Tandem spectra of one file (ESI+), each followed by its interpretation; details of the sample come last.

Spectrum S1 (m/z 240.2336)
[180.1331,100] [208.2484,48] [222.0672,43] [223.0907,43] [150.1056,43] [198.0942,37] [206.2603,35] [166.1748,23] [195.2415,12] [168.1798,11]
Best ion formula, uncertain: C15H30NO+. A better scan would help confirm this. Some main peaks are unassigned, so the spectrum may be mixed. Elutes at 4.6 min.

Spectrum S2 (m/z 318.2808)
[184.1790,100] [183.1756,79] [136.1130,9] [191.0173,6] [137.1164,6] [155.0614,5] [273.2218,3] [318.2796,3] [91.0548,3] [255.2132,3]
Best ion formula, uncertain: C21H36NO+. Some main peaks are unassigned, so the spectrum may be mixed. Elutes at 4.6 min.

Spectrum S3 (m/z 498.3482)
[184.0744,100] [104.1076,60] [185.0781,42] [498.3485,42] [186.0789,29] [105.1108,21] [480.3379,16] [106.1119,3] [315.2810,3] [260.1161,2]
Best ion formula, uncertain: C24H51NO7P+. What was isolated is the M+2 isotope of that ion. (p = 0.64). Elutes at 7.8 min.

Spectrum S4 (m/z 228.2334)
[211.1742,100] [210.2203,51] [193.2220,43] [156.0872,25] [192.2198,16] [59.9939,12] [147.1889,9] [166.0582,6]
Best ion formula, uncertain: C14H30NO+. A better scan would help confirm this. Some main peaks are unassigned, so the spectrum may be mixed. Elutes at 7.5 min.

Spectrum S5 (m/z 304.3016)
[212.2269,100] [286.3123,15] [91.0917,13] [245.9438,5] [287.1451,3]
Best ion formula, uncertain: C21H38N+. Some main peaks are unassigned, so the spectrum may be mixed. Elutes at 6.9 min.

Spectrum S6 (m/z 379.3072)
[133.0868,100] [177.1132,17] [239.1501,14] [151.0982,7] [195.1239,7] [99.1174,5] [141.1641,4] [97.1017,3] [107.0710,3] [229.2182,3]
[M+H]+ of C20H42O6; a weak lead is 2-[2-[2-[2-(2-decoxyethoxy)ethoxy]ethoxy]ethoxy]ethanol, CCCCCCCCCCOCCOCCOCCOCCOCCO or something close to it. (p = 0.59). Elutes at 6.4 min.
Peaks: 239.1501 C10H23O6+ (C10H20 lost) | 195.1239 C8H19O5+ (C12H24O lost) | 177.1132 C8H17O4+ | 151.0982 C6H15O4+ | 133.0868 C6H13O3+ | 99.1174 C7H15+
Candidates for C20H42O6 [M+H]+, with the chance of each: 2-[2-[2-[2-(2-decoxyethoxy)ethoxy]ethoxy]ethoxy]ethanol, CCCCCCCCCCOCCOCCOCCOCCOCCO: 59% | CCCCCCC(C)CCOCCOCCOCCOCCOCCO: 3% | CCCCCC(C)CCCOCCOCCOCCOCCOCCO: 3% | other: 35%

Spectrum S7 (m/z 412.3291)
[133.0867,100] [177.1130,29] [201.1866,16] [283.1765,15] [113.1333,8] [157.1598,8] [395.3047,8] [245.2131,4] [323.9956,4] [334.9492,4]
Tentatively CCCCCCCCOCCOCCOCCOCCOCCOCCO (C20H42O7, [M+NH4]+). Likely class: Organooxygen compounds. (p = 0.53). Elutes at 4.9 min.
Peaks: 283.1765 C12H27O7+ (C8H19N lost) | 201.1866 C12H25O2+ | 177.1130 C8H17O4+ | 157.1598 C10H21O+ | 133.0867 C6H13O3+ | 113.1333 C8H17+
Candidates for C20H42O7 [M+NH4]+, with the chance of each: CCCCCCCCOCCOCCOCCOCCOCCOCCO: 53% | other: 47%

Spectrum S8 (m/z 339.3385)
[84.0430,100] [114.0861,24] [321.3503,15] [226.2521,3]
Best ion formula, uncertain: C21H43N2O+. A better scan would help confirm this. Elutes at 7.0 min.

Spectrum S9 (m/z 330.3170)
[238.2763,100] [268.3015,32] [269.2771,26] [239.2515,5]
Best ion formula, uncertain: C23H40N+. A better scan would help confirm this. Some main peaks are unassigned, so the spectrum may be mixed. Elutes at 7.7 min.

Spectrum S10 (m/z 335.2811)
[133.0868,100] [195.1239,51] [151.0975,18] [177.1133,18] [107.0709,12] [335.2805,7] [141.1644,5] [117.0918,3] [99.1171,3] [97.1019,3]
[M+H]+ of C18H38O5; a weak lead is 2-[2-[2-(2-decoxyethoxy)ethoxy]ethoxy]ethanol, CCCCCCCCCCOCCOCCOCCOCCO or something close to it. Likely class: Organooxygen compounds. (p = 0.63). Elutes at 6.5 min.
Peaks: 335.2805 precursor | 195.1239 C8H19O5+ (C10H20 lost) | 151.0975 C6H15O4+ (C12H24O lost) | 141.1644 C10H21+ (C8H18O5 lost) | 107.0709 C4H11O3+
Candidates for C18H38O5 [M+H]+, with the chance of each: 2-[2-[2-(2-decoxyethoxy)ethoxy]ethoxy]ethanol, CCCCCCCCCCOCCOCCOCCOCCO: 63% | 2-[2-[2-[2-(8-methylnonoxy)ethoxy]ethoxy]ethoxy]ethanol, CC(C)CCCCCCCOCCOCCOCCOCCO: 5% | other: 32%

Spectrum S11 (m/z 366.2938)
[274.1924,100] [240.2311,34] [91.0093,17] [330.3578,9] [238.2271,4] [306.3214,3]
Composition C23H41ClN+; not identified further. A better scan would help confirm this. Some main peaks are unassigned, so the spectrum may be mixed. Elutes at 7.7 min.

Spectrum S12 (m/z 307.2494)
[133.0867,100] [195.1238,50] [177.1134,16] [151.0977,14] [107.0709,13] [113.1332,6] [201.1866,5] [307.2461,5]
[M+H]+ of C16H34O5, probably CCCCCCCCOCCOCCOCCOCCO. Likely class: Organooxygen compounds. (p = 0.82). Elutes at 5.0 min.
Peaks: 307.2461 precursor | 201.1866 C12H25O2+ (piece *CCOCCOCCCCCCCC) | 195.1238 C8H19O5+ (piece *OCCOCCOCCOCCO) | 177.1134 C8H17O4+ (piece *CCOCCOCCOCCO) | 151.0977 C6H15O4+ (piece *OCCOCCOCCO) | 133.0867 C6H13O3+ (piece *CCOCCOCCO) | 113.1332 C8H17+ (piece *CCCCCCCC) | 107.0709 C4H11O3+ (piece *OCCOCCO)
Candidates for C16H34O5 [M+H]+, with the chance of each: CCCCCCCCOCCOCCOCCOCCO: 82% | other: 18%

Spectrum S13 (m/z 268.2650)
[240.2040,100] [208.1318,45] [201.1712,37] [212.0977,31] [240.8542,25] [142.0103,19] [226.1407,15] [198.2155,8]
Best ion formula, uncertain: C17H34NO+. A better scan would help confirm this. Some main peaks are unassigned, so the spectrum may be mixed. Elutes at 7.4 min.

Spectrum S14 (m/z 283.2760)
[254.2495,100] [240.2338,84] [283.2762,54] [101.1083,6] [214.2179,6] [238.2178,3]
Ion C17H35N2O+, likely [M+H]+ of C17H34N2O; structure open. (p = 0.88). Elutes at 5.5 min.
Peaks: 283.2762 precursor | 254.2495 C16H32NO+ (CH3N lost) | 240.2338 C15H30NO+ (C2H5N lost) | 214.2179 C13H28NO+ (C4H7N lost) | 101.1083 C5H13N2+ (C12H22O lost)
Candidates for C17H34N2O [M+H]+, with the chance of each: 1-(1,4-diazepan-1-yl)dodecan-1-one, CCCCCCCCCCCC(=O)N1CCCNCC1: 10% | N-methyl-N-pyrrolidin-3-yldodecanamide, CCCCCCCCCCCC(=O)N(C)C1CCNC1: 4% | other: 86%

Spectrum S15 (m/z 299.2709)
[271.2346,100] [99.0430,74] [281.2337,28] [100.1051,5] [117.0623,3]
Composition C17H35N2O2+; not identified further. A better scan would help confirm this. Elutes at 5.8 min.

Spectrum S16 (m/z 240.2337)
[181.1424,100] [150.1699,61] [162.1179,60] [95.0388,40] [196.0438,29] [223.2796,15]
Best ion formula, uncertain: C15H30NO+. A better scan would help confirm this. Some main peaks are unassigned, so the spectrum may be mixed. Elutes at 6.0 min.

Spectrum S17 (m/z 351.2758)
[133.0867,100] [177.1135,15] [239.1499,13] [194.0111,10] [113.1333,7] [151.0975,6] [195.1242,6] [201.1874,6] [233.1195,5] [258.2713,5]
Tentatively 3,6,9,12,15-Pentaoxatricosan-1-ol, CCCCCCCCOCCOCCOCCOCCOCCO (C18H38O6, [M+H]+). Likely class: Organooxygen compounds. (p = 0.70). Elutes at 4.9 min.
Peaks: 239.1499 C10H23O6+ (C8H16 lost) | 195.1242 C8H19O5+ (C10H20O lost) | 177.1135 C8H17O4+ (C10H22O2 lost) | 151.0975 C6H15O4+ | 133.0867 C6H13O3+ | 113.1333 C8H17+
Candidates for C18H38O6 [M+H]+, with the chance of each: 3,6,9,12,15-Pentaoxatricosan-1-ol, CCCCCCCCOCCOCCOCCOCCOCCO: 70% | other: 30%

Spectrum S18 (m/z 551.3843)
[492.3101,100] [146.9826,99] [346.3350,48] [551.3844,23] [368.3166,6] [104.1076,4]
Best ion formula, uncertain: C32H52N2NaO4+. This ion alone may not settle the call. Elutes at 7.6 min.

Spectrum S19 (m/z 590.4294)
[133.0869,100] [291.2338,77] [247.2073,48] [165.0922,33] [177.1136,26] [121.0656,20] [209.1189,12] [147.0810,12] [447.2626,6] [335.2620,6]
[M+NH4]+ of C31H56O9; a weak lead is CCCCCCCCCc1ccc(OCCOCCOCCOCCOCCOCCOCCOCCO)cc1 or something close to it. (p = 0.52). Elutes at 7.1 min.
Peaks: 447.2626 C22H39O9+ (C9H21N lost) | 291.2338 C19H31O2+ | 247.2073 C17H27O+ | 209.1189 C12H17O3+ | 165.0922 C10H13O2+ | 147.0810 C10H11O+ | 121.0656 C8H9O+
Candidates for C31H56O9 [M+NH4]+, with the chance of each: CCCCCCCCCc1ccc(OCCOCCOCCOCCOCCOCCOCCOCCO)cc1: 32% | CCCCCCC(C)(C)c1ccc(OCCOCCOCCOCCOCCOCCOCCOCCO)cc1: 6% | CCC(C)CCC(CC)c1ccc(OCCOCCOCCOCCOCCOCCOCCOCCO)cc1: 4% | CCCCC(CCCC)c1ccc(OCCOCCOCCOCCOCCOCCOCCOCCO)cc1: 4% | CCCCCC(C)(CC)c1ccc(OCCOCCOCCOCCOCCOCCOCCOCCO)cc1: 3% | other: 51%

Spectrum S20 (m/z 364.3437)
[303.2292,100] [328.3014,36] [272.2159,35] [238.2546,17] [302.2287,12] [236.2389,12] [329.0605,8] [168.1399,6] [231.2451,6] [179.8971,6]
Best ion formula, uncertain: C20H46NO4+. This ion alone may not settle the call. Some main peaks are unassigned, so the spectrum may be mixed. Elutes at 6.8 min.

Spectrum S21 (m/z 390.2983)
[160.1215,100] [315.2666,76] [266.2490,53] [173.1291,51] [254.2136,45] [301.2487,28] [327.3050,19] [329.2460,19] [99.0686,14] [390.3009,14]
Precursor loses C2H5NO2 to 315.2666. By mass alone: 173.1291 C8H17N2O2+. Candidate ion formulas, none certain: C19H40N3O5+, score 0.47. Elutes at 4.6 min.

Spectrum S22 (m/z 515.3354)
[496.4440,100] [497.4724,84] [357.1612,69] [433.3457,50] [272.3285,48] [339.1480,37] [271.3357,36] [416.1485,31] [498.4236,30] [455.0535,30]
Composition C26H47N2O8+; not identified further. This ion alone may not settle the call. Some main peaks are unassigned, so the spectrum may be mixed. Elutes at 5.0 min.

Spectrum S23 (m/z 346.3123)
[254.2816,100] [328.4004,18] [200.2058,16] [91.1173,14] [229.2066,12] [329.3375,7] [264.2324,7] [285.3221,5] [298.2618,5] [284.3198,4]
Best ion formula, uncertain: C23H40NO+. A better scan would help confirm this. Some main peaks are unassigned, so the spectrum may be mixed. Elutes at 4.6 min.

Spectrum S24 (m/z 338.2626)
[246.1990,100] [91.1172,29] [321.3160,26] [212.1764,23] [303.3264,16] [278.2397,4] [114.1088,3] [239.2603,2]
Best ion formula, uncertain: C21H37ClN+. (p = 0.76). Elutes at 6.4 min.
Peaks: 246.1990 C14H29ClN+ (C7H8 lost)
Candidates for C21H37ClN [M]+, with the chance of each: Clofilium, CCCCCCC[N+](CC)(CC)CCCCc1ccc(Cl)cc1: 29% | other: 71%

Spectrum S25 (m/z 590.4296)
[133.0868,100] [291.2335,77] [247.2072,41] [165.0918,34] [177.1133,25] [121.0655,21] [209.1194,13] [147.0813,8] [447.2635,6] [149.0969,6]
[M+NH4]+ of C31H56O9; a weak lead is CCCCCCCCCc1ccc(OCCOCCOCCOCCOCCOCCOCCOCCO)cc1 or something close to it. (p = 0.52). Elutes at 7.0 min.
Peaks: 291.2335 C19H31O2+ | 247.2072 C17H27O+ | 209.1194 C12H17O3+ | 165.0918 C10H13O2+ | 149.0969 C10H13O+ | 147.0813 C10H11O+ | 121.0655 C8H9O+
Candidates for C31H56O9 [M+NH4]+, with the chance of each: CCCCCCCCCc1ccc(OCCOCCOCCOCCOCCOCCOCCOCCO)cc1: 32% | CCCCCCC(C)(C)c1ccc(OCCOCCOCCOCCOCCOCCOCCOCCO)cc1: 6% | CCC(C)CCC(CC)c1ccc(OCCOCCOCCOCCOCCOCCOCCOCCO)cc1: 4% | CCCCC(CCCC)c1ccc(OCCOCCOCCOCCOCCOCCOCCOCCO)cc1: 4% | CCCCCC(C)(CC)c1ccc(OCCOCCOCCOCCOCCOCCOCCOCCO)cc1: 3% | other: 51%

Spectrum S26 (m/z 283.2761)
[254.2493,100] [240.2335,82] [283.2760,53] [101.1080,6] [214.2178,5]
Ion C17H35N2O+, likely [M+H]+ of C17H34N2O; structure open. (p = 0.88). Elutes at 5.3 min.
Peaks: 283.2760 precursor | 254.2493 C16H32NO+ (CH3N lost) | 240.2335 C15H30NO+ (C2H5N lost) | 214.2178 C13H28NO+ (C4H7N lost) | 101.1080 C5H13N2+ (C12H22O lost)
Candidates for C17H34N2O [M+H]+, with the chance of each: 1-(1,4-diazepan-1-yl)dodecan-1-one, CCCCCCCCCCCC(=O)N1CCCNCC1: 10% | N-methyl-N-pyrrolidin-3-yldodecanamide, CCCCCCCCCCCC(=O)N(C)C1CCNC1: 4% | other: 86%

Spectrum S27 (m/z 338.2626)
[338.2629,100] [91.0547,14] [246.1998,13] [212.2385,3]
Ion C21H37ClN+, likely [M]+ of C21H37ClN; structure open. Likely class: Benzene and substituted derivatives. (p = 0.75). Elutes at 6.4 min.
Peaks: 338.2629 precursor | 246.1998 C14H29ClN+ (C7H8 lost) | 212.2385 C14H30N+ (C7H7Cl lost) | 91.0547 C7H7+
Candidates for C21H37ClN [M]+, with the chance of each: benzyl-(12-chlorododecyl)-dimethylazanium, C[N+](C)(CCCCCCCCCCCCCl)Cc1ccccc1: 48% | other: 52%

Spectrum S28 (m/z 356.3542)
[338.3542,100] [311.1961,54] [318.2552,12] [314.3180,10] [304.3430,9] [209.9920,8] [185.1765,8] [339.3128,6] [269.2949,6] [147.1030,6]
Best ion formula, uncertain: C22H46NO2+. Some main peaks are unassigned, so the spectrum may be mixed. Elutes at 4.6 min.

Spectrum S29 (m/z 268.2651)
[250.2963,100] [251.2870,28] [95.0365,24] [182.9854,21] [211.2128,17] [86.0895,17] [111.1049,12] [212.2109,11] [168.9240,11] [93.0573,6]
Best ion formula, uncertain: C17H34NO+. A better scan would help confirm this. Some main peaks are unassigned, so the spectrum may be mixed. Elutes at 7.0 min.

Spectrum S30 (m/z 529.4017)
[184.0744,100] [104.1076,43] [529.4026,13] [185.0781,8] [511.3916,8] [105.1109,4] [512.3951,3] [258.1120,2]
Candidate ion formulas, none certain: C32H53N2O4+, score 0.71. Under C32H53N2O4+: main product ions: 511.3916 C32H51N2O3+, 104.1076 C5H14NO+. Elutes at 8.0 min.

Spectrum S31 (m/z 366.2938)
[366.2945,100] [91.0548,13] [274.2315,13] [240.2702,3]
Ion C23H41ClN+, likely [M]+ of C23H41ClN; structure open. Likely class: Benzene and substituted derivatives. (p = 0.86). Elutes at 7.7 min.
Peaks: 366.2945 precursor | 274.2315 C16H33ClN+ (C7H8 lost) | 240.2702 C16H34N+ (C7H7Cl lost) | 91.0548 C7H7+
Candidates for C23H41ClN [M]+, with the chance of each: CCCCCCCCCCCCCC(Cl)[N+](C)(C)Cc1ccccc1 (in silico): 11% | CCCCCCCCCCCCC(Cl)C[N+](C)(C)Cc1ccccc1 (in silico): 4% | other: 85%

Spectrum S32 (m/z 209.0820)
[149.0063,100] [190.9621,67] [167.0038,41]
Best ion formula, uncertain: C11H13O4+. Some main peaks are unassigned, so the spectrum may be mixed. Elutes at 6.1 min.

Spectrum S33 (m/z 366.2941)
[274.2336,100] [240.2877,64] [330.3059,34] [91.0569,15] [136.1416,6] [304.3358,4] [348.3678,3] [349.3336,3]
Composition C23H41ClN+; not identified further. A better scan would help confirm this. Some main peaks are unassigned, so the spectrum may be mixed. Elutes at 7.4 min.

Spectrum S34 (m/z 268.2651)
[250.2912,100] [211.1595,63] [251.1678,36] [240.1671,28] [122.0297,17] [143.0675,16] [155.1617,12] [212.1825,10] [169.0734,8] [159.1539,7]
Best ion formula, uncertain: C17H34NO+. A better scan would help confirm this. Some main peaks are unassigned, so the spectrum may be mixed. Elutes at 7.2 min.

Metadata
Organism: Homo sapiens
Instrument: LTQ Orbitrap Velos
Study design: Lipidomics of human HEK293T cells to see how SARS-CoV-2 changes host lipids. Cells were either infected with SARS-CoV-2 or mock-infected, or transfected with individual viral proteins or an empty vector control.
Strain: HEK293T
Treatment: viral protein S plasmid
Time: 48 h
Material: cells
Project: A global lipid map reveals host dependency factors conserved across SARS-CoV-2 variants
